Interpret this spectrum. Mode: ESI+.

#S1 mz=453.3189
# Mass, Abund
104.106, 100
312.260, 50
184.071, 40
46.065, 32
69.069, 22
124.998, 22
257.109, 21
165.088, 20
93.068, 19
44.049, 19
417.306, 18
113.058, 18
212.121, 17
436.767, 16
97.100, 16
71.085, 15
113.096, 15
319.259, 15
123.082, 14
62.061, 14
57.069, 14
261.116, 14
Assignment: Low-mass fragments fit 104.106 C5H14NO+, 97.100 C7H13+, 71.085 C5H11+, 69.069 C5H9+, 62.061 C2H8NO+, 57.069 C4H9+, 46.065 C2H8N+, 44.049 C2H6N+.

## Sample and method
Source: Homo sapiens
MS platform: 6545 Q-TOF LC/MS
Dataset: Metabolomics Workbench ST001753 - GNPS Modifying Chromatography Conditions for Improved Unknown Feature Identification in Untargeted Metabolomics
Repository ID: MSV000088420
